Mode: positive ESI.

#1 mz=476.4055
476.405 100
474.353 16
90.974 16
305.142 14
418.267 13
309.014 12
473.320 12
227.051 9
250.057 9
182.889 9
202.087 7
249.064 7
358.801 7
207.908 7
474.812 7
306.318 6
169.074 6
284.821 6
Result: Ion formula probably C28H55NNaO3+. This ion alone may not settle the call. tR 8.2 min.

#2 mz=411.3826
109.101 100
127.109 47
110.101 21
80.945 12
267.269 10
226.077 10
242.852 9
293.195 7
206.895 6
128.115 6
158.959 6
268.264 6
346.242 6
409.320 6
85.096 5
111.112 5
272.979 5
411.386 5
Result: The ion is C26H51O3+. This scan alone may not settle the call. tR 8.2 min.
Peaks: m/z 109.101 C8H13+ | m/z 267.269 C18H35O+ | m/z 411.386 precursor
Ranked candidates for C26H50O3 [M+H]+: 4-(oxolan-2-yl)butan-2-yl octadecanoate, CCCCCCCCCCCCCCCCCC(=O)OC(C)CCC1CCCO1, p=0.10 | something else, p=0.90

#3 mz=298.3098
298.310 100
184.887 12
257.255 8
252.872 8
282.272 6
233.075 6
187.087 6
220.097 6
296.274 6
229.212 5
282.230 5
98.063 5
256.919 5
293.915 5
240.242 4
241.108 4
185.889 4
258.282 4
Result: Ion formula probably C19H40NO+. This scan alone may not settle the call. tR 8.1 min.

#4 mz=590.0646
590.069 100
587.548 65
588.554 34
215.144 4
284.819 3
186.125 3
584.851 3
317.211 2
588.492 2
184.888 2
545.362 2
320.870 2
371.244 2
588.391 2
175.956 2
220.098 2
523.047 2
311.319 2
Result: Reads as inorganic or metal-containing ion. This scan alone may not settle the call. tR 8.8 min.

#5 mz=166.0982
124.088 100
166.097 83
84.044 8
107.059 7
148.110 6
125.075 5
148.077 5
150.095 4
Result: Ion C8H12N3O+, likely [M+H]+ of C8H11N3O; structure open. tR 8.1 min.

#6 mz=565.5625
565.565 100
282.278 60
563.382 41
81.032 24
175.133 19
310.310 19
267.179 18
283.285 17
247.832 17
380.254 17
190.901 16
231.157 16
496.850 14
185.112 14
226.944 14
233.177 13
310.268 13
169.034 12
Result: Ion formula probably C36H73N2O2+. This scan alone may not settle the call. Some main peaks are unassigned, so the spectrum may be mixed. tR 8.7 min.

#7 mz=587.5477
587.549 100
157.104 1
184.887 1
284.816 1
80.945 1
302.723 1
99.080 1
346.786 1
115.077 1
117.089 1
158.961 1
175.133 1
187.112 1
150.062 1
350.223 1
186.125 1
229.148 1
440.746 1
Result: Ion formula probably C36H72N2NaO2+. This ion alone may not settle the call. tR 8.9 min.

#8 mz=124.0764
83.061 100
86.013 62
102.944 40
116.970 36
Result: Ion formula probably C7H10NO+. tR 8.1 min.

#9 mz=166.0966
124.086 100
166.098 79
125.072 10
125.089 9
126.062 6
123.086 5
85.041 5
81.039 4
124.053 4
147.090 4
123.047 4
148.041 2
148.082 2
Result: Ion formula probably C8H12N3O+. This scan alone may not settle the call. tR 8.9 min.
Peaks: m/z 124.086 C6H10N3+ (C2H2O lost) | m/z 166.098 precursor

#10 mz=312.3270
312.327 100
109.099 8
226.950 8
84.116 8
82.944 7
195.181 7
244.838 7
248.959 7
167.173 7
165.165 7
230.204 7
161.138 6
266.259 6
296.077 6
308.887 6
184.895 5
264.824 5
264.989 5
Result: Ion formula probably C20H42NO+. This scan alone may not settle the call. tR 8.2 min.

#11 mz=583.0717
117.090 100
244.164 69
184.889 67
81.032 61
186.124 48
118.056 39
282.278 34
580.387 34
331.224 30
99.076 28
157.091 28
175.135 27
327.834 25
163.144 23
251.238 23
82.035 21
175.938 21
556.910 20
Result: Reads as inorganic or metal-containing ion. This scan alone may not settle the call. tR 8.8 min.

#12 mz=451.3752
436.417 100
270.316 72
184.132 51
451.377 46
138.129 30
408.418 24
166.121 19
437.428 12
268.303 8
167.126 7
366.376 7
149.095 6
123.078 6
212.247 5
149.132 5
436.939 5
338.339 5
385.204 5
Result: The ion is C26H52NaO4+. This ion alone may not settle the call. Some main peaks are unassigned, so the spectrum may be mixed. tR 8.2 min.

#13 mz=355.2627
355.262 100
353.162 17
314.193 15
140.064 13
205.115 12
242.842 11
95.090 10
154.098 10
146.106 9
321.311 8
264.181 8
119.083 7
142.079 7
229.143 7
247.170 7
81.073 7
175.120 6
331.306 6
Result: Ion formula probably C24H35O2+. This scan alone may not settle the call. tR 8.3 min.

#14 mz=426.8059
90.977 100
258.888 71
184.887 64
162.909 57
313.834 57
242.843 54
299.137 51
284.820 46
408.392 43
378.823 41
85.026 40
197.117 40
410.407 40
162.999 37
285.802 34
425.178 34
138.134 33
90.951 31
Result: Ion formula probably C9H6Cl6NaO3S+. tR 8.9 min.

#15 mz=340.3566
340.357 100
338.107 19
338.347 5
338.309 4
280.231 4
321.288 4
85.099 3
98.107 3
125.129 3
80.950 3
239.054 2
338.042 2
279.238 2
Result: Ion formula probably C22H46NO+. This scan alone may not settle the call. tR 8.4 min.

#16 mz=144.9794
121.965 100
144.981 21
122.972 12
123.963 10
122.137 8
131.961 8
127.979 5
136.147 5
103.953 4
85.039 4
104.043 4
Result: Reads as inorganic or metal-containing ion. tR 8.4 min.

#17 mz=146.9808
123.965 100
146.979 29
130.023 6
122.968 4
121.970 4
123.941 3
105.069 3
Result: Reads as inorganic or metal-containing ion. tR 8.7 min.

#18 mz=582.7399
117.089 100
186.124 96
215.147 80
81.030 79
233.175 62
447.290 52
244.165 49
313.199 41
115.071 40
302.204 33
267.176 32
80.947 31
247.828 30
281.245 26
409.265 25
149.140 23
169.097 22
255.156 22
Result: Small ions: 149.140 C5H17N4O+. Formula: undetermined. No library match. tR 8.8 min.

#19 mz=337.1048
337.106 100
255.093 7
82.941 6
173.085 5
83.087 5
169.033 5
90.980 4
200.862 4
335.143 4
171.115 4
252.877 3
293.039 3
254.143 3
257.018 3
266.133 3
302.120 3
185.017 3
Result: Ion formula probably C18H18NaO5+. This scan alone may not settle the call. tR 8.9 min.

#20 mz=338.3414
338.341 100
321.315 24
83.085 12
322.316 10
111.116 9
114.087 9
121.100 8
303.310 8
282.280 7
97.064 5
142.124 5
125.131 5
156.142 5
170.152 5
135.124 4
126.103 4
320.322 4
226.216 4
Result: Ion C22H44NO+, likely [M+H]+ of C22H43NO; structure open. tR 8.2 min.

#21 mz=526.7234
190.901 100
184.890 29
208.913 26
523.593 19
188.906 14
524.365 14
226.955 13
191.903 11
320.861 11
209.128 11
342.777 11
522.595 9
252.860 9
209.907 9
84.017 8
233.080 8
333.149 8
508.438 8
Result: Reads as inorganic or metal-containing ion. This scan alone may not settle the call. tR 8.8 min.

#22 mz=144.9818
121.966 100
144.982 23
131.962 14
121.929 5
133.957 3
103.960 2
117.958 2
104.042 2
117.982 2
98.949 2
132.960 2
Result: Reads as inorganic or metal-containing ion. tR 8.5 min.

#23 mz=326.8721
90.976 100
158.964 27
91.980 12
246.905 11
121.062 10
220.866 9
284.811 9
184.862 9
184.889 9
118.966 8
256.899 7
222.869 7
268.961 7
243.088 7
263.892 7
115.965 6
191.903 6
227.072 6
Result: Reads as inorganic or metal-containing ion. This scan alone may not settle the call. tR 9.0 min.

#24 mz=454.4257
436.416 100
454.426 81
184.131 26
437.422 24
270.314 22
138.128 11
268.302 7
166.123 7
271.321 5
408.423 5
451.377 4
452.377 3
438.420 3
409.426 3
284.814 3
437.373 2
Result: [M+H]+ of C28H55NO3; a weak lead is 10-(octadecylamino)-10-oxodecanoic acid, CCCCCCCCCCCCCCCCCCNC(=O)CCCCCCCCC(=O)O or something close to it. Likely class: Fatty Acyls. tR 8.2 min.
Peaks: m/z 138.128 C9H16N+ | m/z 166.123 C10H16NO+ | m/z 184.131 C10H18NO2+ | m/z 270.314 C18H40N+ | m/z 436.416 C28H54NO2+ (H2O lost) | m/z 454.426 precursor
Ranked candidates for C28H55NO3 [M+H]+: 10-(octadecylamino)-10-oxodecanoic acid, CCCCCCCCCCCCCCCCCCNC(=O)CCCCCCCCC(=O)O, p=0.67 | something else, p=0.33

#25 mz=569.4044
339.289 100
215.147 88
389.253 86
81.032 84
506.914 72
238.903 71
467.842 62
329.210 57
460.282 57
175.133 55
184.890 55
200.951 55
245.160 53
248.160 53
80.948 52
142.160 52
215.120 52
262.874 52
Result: Ion formula probably C32H57O8+. Some main peaks are unassigned, so the spectrum may be mixed. tR 8.6 min.

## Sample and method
Organism: Homo sapiens
Mass spectrometer: impact
Study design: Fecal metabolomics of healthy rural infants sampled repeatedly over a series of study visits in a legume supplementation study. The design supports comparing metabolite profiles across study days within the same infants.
Clinical group: healthy
Material: feces
Time: day 6
Method: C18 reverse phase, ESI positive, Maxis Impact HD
Extract: ethanol-water (9:1)
Title: Malawi Legume Study
